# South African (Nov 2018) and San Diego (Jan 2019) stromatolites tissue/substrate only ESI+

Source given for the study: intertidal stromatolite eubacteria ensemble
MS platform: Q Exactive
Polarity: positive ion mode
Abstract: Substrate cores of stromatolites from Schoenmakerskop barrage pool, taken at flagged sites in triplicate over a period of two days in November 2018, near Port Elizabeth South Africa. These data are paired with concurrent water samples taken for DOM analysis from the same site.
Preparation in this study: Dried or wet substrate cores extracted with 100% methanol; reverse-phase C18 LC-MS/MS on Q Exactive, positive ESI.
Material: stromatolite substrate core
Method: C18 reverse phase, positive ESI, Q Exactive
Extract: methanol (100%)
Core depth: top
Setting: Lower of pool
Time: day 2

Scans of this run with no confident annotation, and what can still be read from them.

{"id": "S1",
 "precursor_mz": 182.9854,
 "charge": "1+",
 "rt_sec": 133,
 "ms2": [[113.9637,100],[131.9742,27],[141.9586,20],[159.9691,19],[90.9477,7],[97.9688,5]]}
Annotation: Reads as inorganic or metal-containing ion. (p = 0.80)

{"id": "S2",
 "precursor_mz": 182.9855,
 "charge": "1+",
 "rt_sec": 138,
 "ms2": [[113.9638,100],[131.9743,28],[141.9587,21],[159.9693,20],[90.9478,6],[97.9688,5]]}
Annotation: Reads as inorganic or metal-containing ion. (p = 0.80)

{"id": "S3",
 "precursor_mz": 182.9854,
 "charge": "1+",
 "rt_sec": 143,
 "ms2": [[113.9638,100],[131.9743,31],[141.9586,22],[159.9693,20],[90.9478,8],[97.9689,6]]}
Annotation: Reads as inorganic or metal-containing ion. (p = 0.80)

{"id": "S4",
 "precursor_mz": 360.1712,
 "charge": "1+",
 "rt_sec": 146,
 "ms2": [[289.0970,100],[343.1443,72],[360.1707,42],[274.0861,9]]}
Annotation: Best ion formula, uncertain: C22H22N3O2+. (p = 0.74).
Peaks: 274.0861 C18H12NO2+ (loss of C4H10N2); 289.0970 C18H13N2O2+ (loss of C4H9N); 343.1443 C22H19N2O2+ (loss of NH3); 360.1707 precursor

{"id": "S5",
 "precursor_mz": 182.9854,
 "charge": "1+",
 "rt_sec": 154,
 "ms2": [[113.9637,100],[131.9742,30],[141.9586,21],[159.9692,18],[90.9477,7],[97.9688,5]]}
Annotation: Reads as inorganic or metal-containing ion. (p = 0.80)

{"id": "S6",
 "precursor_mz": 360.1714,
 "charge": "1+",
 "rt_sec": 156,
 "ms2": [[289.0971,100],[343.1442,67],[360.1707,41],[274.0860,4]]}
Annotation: Best ion formula, uncertain: C22H22N3O2+. (p = 0.74).
Peaks: 274.0860 C18H12NO2+ (loss of C4H10N2); 289.0971 C18H13N2O2+ (loss of C4H9N); 343.1442 C22H19N2O2+ (loss of NH3); 360.1707 precursor

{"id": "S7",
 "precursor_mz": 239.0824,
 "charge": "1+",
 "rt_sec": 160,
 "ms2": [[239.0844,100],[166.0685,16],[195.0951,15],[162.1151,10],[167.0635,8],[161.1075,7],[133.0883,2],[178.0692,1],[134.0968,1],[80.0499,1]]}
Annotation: Low-mass fragments fit 161.1075 C10H13N2+, 80.0499 C5H6N+. No formula scored well. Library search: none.

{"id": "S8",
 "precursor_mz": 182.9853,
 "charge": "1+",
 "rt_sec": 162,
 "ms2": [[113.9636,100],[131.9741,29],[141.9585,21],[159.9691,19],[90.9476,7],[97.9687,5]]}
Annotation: Reads as inorganic or metal-containing ion. (p = 0.80)

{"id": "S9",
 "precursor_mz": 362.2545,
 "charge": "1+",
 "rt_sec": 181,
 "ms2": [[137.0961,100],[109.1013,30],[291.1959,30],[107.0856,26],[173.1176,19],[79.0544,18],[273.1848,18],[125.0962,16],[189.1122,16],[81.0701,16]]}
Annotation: [M+NH4]+ of C18H32O6; a weak lead is delta14-9-PhytoF, CCC(O)C=CC(O)C1CC(O)C(CCCCCCCC(=O)O)O1 or something close to it. (p = 0.56).
Peaks: 79.0544 C6H7+; 81.0701 C6H9+; 107.0856 C8H11+; 109.1013 C8H13+; 125.0962 C8H13O+; 137.0961 C9H13O+; 173.1176 C9H17O3+; 189.1122 C9H17O4+; 273.1848 C18H25O2+ (loss of H11NO4); 291.1959 C18H27O3+ (loss of H9NO3)
Structure candidates for C18H32O6 [M+NH4]+, most likely first: 0.13 delta14-10-PhytoF, CCC(O)C=CC1OC(C(O)CCCCCCCC(=O)O)CC1O; 0.09 delta14-9-PhytoF, CCC(O)C=CC(O)C1CC(O)C(CCCCCCCC(=O)O)O1; 0.04 delta10-13-PhytoF, CCC1OC(C(O)C=CC(O)CCCCCCCC(=O)O)CC1O; 0.04 FA 18:2+4O, CCC(O)C1CC(O)C(C=CC(O)CCCCCCCC(=O)O)O1; 0.70 other

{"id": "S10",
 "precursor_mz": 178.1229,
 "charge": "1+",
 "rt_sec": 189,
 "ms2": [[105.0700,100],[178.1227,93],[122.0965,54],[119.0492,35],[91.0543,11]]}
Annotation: Likely N-Phenethylpropionamide, CCC(=O)NCCc1ccccc1 (C11H15NO, [M+H]+). Likely class: Benzene and substituted derivatives. (p = 0.77).
Peaks: 91.0543 C7H7+ benzyl/tropylium; 105.0700 C8H9+ (loss of C3H7NO); 119.0492 C8H7O+ (loss of C3H9N); 122.0965 C8H12N+ (loss of C3H4O); 178.1227 precursor
Structure candidates for C11H15NO [M+H]+, most likely first: 0.77 N-Phenethylpropionamide, CCC(=O)NCCc1ccccc1; 0.23 other

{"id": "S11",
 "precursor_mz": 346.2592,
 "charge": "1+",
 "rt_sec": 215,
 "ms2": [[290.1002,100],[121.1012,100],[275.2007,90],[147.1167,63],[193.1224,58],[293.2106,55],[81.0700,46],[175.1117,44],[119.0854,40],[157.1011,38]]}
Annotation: Composition C18H36NO5+; not identified further. (p = 0.99).
Peaks: 81.0700 C6H9+; 119.0854 C9H11+; 121.1012 C9H13+; 147.1167 C11H15+; 157.1011 C12H13+; 175.1117 C12H15O+; 275.2007 C18H27O2+ (loss of H9NO3); 293.2106 C18H29O3+ (loss of 2 H2O + NH3)

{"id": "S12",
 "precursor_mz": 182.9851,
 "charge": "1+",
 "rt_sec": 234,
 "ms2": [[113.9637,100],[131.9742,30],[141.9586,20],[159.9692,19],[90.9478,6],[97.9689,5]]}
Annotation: Reads as inorganic or metal-containing ion. (p = 0.80)

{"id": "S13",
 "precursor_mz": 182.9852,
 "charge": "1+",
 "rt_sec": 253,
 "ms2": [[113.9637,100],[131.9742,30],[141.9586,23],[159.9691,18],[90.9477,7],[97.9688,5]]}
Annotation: Reads as inorganic or metal-containing ion. (p = 0.80)

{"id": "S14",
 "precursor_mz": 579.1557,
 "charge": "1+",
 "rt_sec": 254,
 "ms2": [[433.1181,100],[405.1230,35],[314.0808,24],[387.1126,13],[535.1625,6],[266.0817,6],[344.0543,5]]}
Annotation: Best ion formula, uncertain: C36H23N2O6+. (p = 0.73).
Peaks: 266.0817 C16H12NO3+; 314.0808 C20H12NO3+; 387.1126 C26H15N2O2+; 405.1230 C26H17N2O3+; 433.1181 C27H17N2O4+

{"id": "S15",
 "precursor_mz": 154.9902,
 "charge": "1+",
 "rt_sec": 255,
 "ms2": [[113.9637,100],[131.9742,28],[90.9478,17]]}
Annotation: Reads as inorganic or metal-containing ion. (p = 0.80)

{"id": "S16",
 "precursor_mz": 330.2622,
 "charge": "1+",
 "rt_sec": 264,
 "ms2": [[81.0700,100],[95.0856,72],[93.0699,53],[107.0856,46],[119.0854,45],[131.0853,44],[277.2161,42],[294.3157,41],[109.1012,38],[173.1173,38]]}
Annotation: Low-mass fragments fit 173.1173 C9H17O3+, 119.0854 C9H11+, 109.1012 C8H13+, 107.0856 C8H11+, 95.0856 C7H11+, 93.0699 C7H9+, 81.0700 C6H9+. No formula scored well. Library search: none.

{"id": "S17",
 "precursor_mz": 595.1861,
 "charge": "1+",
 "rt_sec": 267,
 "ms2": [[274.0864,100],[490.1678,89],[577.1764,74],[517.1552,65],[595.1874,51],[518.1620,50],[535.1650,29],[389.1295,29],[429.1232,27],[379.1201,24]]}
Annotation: Ion C37H27N2O6+, likely [M+H]+ of C37H26N2O6; structure open. Likely class: Indoles and derivatives. (p = 0.88).
Peaks: 274.0864 C18H12NO2+; 379.1201 C25H17NO3+•; 389.1295 C26H17N2O2+; 429.1232 C28H17N2O3+; 490.1678 C34H22N2O2+•; 517.1552 C35H21N2O3+ (loss of C2H6O3); 518.1620 C35H22N2O3+•; 535.1650 C35H23N2O4+ (loss of C2H4O2); 577.1764 C37H25N2O5+ (loss of H2O); 595.1874 precursor

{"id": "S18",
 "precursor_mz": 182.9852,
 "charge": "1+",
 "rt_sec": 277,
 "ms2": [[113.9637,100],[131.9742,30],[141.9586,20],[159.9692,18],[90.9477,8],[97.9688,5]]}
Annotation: Reads as inorganic or metal-containing ion. (p = 0.80)

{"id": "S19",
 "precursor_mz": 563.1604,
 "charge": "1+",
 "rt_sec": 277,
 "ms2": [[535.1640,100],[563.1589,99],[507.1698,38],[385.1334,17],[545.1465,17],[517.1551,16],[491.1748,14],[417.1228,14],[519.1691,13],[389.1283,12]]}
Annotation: Best ion formula, uncertain: C36H23N2O5+. (p = 0.62).
Peaks: 385.1334 C27H17N2O+; 389.1283 C26H17N2O2+; 417.1228 C27H17N2O3+; 491.1748 C34H23N2O2+ (loss of C2O3); 507.1698 C34H23N2O3+ (loss of C2O2); 517.1551 C35H21N2O3+ (loss of CH2O2); 519.1691 C35H23N2O3+ (loss of CO2); 535.1640 C35H23N2O4+ (loss of CO); 563.1589 precursor

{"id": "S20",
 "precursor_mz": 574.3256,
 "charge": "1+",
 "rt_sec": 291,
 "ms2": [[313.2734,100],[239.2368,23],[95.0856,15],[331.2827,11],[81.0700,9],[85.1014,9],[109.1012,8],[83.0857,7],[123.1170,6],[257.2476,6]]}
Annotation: A weak lead: SQMG 16:0, C25H48O11S, [M+NH4]+. (p = 0.59).
Peaks: 81.0700 C6H9+; 83.0857 C6H11+; 85.1014 C6H13+; 95.0856 C7H11+; 109.1012 C8H13+; 123.1170 C9H15+; 239.2368 C16H31O+; 257.2476 C16H33O2+; 313.2734 C19H37O3+

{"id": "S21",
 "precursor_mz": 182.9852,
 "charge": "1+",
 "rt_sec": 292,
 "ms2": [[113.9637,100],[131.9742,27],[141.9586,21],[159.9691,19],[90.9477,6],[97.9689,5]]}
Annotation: Reads as inorganic or metal-containing ion. (p = 0.80)

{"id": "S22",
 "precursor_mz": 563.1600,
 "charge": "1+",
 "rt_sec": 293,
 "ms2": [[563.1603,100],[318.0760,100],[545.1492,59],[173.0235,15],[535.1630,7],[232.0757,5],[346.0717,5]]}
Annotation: Best ion formula, uncertain: C36H23N2O5+. (p = 0.57).
Peaks: 232.0757 C16H10NO+; 318.0760 C19H12NO4+; 346.0717 C20H12NO5+; 545.1492 C36H21N2O4+ (loss of H2O); 563.1603 precursor

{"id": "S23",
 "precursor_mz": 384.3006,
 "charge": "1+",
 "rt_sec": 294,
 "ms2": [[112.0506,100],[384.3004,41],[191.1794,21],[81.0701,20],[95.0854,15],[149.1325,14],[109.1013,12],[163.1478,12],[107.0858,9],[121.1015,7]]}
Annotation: Ion C24H38N3O+, likely [M+H]+ of C24H37N3O; structure open. (p = 0.70).
Peaks: 81.0701 C6H9+; 95.0854 C7H11+; 107.0858 C8H11+; 109.1013 C8H13+; 112.0506 C4H6N3O+; 121.1015 C9H13+; 149.1325 C11H17+; 163.1478 C12H19+; 191.1794 C14H23+; 384.3004 precursor

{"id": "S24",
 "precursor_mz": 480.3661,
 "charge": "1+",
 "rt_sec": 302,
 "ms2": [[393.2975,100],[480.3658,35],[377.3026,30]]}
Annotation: Best ion formula, uncertain: C26H51NNaO5+. This scan alone may not settle the call. (p = 0.70).
Peaks: 377.3026 C22H42NaO3+; 393.2975 C22H42NaO4+ (loss of C4H9NO); 480.3658 precursor

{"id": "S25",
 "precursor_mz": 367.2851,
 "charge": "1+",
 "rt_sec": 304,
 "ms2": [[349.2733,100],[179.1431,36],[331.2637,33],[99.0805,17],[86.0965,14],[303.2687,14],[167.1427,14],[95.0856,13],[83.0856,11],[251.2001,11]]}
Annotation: Losses from the precursor: H2O to 349.2733, 2 H2O to 331.2637, CH2O2 + H2O to 303.2687. Low-mass fragments fit 167.1427 C11H19O+, 99.0805 C6H11O+, 95.0856 C7H11+, 86.0965 C5H12N+, 83.0856 C6H11+. No formula scored well. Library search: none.

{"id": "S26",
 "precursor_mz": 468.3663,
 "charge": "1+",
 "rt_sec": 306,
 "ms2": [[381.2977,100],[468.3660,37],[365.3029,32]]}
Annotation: Best ion formula, uncertain: C25H51NNaO5+. This scan alone may not settle the call. (p = 0.70).
Peaks: 365.3029 C21H42NaO3+; 381.2977 C21H42NaO4+ (loss of C4H9NO); 468.3660 precursor

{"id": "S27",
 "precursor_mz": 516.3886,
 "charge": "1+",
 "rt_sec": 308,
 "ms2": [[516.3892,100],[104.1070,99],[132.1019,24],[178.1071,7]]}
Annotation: [M+H]+ of C28H53NO7; a weak lead is LDGCC 18:1, CCCCCCCCC=CCCCCCCCC(=O)OCC(O)COC(OCC[N+](C)(C)C)C(=O)[O-] or something close to it. (p = 0.63).
Peaks: 104.1070 C5H14NO+; 132.1019 C6H14NO2+; 178.1071 C7H16NO4+; 516.3892 precursor
Structure candidates for C28H53NO7 [M+H]+, most likely first: 0.63 LDGCC 18:1, CCCCCCCCC=CCCCCCCCC(=O)OCC(O)COC(OCC[N+](C)(C)C)C(=O)[O-]; 0.37 other

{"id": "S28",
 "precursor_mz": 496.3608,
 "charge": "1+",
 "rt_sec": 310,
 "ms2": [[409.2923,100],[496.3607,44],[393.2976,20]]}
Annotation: Best ion formula, uncertain: C26H51NNaO6+. This scan alone may not settle the call. (p = 0.73).
Peaks: 393.2976 C22H42NaO4+; 409.2923 C22H42NaO5+ (loss of C4H9NO); 496.3607 precursor

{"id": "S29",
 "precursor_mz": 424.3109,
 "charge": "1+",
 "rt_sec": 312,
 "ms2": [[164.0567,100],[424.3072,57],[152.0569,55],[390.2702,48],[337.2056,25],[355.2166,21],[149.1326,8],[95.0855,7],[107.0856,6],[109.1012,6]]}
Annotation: Low-mass fragments fit 164.0567 C6H6N5O+, 149.1326 C11H17+, 109.1012 C8H13+, 107.0856 C8H11+, 95.0855 C7H11+. No formula scored well. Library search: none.

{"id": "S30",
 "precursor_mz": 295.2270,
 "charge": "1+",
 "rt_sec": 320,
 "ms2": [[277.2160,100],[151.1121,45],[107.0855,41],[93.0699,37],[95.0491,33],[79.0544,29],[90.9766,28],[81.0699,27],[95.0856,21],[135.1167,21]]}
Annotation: Ion C18H31O3+, likely [M+H]+ of C18H30O3; structure open. (p = 0.96).
Peaks: 79.0544 C6H7+; 81.0699 C6H9+; 93.0699 C7H9+; 95.0491 C6H7O+; 95.0856 C7H11+; 107.0855 C8H11+; 135.1167 C10H15+; 151.1121 C10H15O+; 277.2160 C18H29O2+ (loss of H2O)
